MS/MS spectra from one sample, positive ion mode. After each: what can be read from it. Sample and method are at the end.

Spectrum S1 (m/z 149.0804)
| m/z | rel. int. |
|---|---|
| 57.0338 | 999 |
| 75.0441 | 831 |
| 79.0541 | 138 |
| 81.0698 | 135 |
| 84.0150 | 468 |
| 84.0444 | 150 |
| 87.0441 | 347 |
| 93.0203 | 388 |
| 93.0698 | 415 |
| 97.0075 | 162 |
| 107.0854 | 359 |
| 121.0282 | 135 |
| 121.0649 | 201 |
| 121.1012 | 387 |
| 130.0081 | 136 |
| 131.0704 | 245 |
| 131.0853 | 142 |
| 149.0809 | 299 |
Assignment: Composition C6H13O4+; not identified further. tR 3.6 min.

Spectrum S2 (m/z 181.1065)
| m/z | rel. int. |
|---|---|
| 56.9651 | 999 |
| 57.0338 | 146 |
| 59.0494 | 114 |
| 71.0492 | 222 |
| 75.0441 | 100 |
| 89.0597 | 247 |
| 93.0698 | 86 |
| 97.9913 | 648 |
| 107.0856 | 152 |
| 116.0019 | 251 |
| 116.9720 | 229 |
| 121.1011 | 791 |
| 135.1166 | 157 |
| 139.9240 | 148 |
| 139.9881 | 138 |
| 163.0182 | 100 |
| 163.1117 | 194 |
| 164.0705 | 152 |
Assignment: Ion C7H17O5+, likely [M+H]+ of C7H16O5; structure open. Some main peaks are unassigned, so the spectrum may be mixed. tR 3.6 min.

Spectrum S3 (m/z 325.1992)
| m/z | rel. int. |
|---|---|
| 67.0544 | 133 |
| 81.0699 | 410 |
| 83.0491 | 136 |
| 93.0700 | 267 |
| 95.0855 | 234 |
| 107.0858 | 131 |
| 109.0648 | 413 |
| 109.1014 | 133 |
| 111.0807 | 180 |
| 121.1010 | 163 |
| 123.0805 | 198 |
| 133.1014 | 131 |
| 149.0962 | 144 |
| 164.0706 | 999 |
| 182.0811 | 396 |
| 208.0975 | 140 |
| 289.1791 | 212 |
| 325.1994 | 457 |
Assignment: Composition C18H29O5+; not identified further. A better scan would help confirm this. tR 3.6 min.
Annotated peaks: 67.0544 C5H7+ | 81.0699 C6H9+ | 83.0491 C5H7O+ | 93.0700 C7H9+ | 95.0855 C7H11+ | 107.0858 C8H11+ | 109.0648 C7H9O+ | 109.1014 C8H13+ | 111.0807 C7H11O+ | 121.1010 C9H13+ | 123.0805 C8H11O+ | 133.1014 C10H13+ loss of C8H16O5 | 149.0962 C10H13O+ loss of C8H16O4 | 289.1791 C18H25O3+ loss of 2 H2O | 325.1994 C18H29O5+ (precursor)

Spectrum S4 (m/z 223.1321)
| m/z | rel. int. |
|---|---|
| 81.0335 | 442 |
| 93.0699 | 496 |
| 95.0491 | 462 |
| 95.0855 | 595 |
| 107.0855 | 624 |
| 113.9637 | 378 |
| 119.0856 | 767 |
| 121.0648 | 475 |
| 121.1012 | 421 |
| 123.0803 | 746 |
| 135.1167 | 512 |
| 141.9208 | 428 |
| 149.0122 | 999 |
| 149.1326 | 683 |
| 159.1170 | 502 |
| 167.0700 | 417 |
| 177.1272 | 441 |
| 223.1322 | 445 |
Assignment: Composition C13H19O3+; not identified further. tR 3.7 min.
Annotated peaks: 81.0335 C5H5O+ loss of C8H14O2 | 93.0699 C7H9+ loss of C6H10O3 | 95.0491 C6H7O+ loss of C7H12O2 | 95.0855 C7H11+ loss of C6H8O3 | 107.0855 C8H11+ loss of C5H8O3 | 119.0856 C9H11+ loss of C4H8O3 | 121.0648 C8H9O+ loss of C5H10O2 | 121.1012 C9H13+ loss of C4H6O3 | 123.0803 C8H11O+ loss of C5H8O2 | 135.1167 C10H15+ loss of C3H4O3 | 149.1326 C11H17+ loss of C2H2O3 | 159.1170 C12H15+ loss of CH2O2 + H2O | 167.0700 C9H11O3+ loss of C4H8 | 177.1272 C12H17O+ loss of CH2O2 | 223.1322 C13H19O3+ (precursor)

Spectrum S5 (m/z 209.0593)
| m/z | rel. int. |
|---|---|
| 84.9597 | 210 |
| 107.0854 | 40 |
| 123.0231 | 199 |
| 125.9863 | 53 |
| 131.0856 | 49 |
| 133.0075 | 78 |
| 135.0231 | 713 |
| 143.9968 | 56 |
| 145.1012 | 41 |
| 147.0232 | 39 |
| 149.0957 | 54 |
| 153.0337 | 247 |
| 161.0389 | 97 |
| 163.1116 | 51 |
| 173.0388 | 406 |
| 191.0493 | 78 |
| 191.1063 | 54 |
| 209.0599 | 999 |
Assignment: Neutral losses: H2O to 191.0493, 2 H2O to 173.0388. Formula candidates: C14H9O2+, score 0.91. tR 3.7 min.

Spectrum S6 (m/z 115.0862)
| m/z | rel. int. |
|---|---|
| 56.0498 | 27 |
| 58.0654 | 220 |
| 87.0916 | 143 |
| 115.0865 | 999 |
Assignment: [M+H]+ of C5H10N2O; best candidate, uncertain: 1,3-Dimethyl-2-imidazolidinone, CN1CCN(C)C1=O. tR 3.7 min.
Possible structures for C5H10N2O [M+H]+ (probability): 1,3-Dimethyl-2-imidazolidinone, CN1CCN(C)C1=O, p=0.68 | 1-methylpiperazin-2-one, CN1CCNCC1=O, p=0.07 | other, p=0.25
Annotated peaks: 56.0498 C3H6N+ loss of C2H5NO | 58.0654 C3H8N+ loss of C2H3NO | 87.0916 C4H11N2+ loss of CO | 115.0865 C5H11N2O+ (precursor)

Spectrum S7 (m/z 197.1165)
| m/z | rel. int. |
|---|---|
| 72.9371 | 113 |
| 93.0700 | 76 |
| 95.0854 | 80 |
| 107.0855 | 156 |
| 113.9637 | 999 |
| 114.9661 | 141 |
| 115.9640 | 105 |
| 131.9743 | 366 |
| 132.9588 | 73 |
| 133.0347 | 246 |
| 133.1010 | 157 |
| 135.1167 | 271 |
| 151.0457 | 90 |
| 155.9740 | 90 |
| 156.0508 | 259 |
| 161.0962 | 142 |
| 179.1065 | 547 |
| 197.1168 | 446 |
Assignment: Composition C11H17O3+; not identified further. Some main peaks are unassigned, so the spectrum may be mixed. tR 3.7 min.

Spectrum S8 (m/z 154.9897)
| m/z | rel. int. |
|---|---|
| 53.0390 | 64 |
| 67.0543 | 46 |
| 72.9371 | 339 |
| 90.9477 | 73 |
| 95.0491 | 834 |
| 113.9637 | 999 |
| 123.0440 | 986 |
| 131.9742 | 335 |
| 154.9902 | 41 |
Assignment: Reads as iron adduct ion (FeC4H7N2O+). tR 3.7 min.

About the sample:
Source: Gorilla gorilla
MS platform: Q Exactive
Material: feces
Method: LC-MS/MS, Q Exactive, DDA
Extract: 50% methanol
Dataset: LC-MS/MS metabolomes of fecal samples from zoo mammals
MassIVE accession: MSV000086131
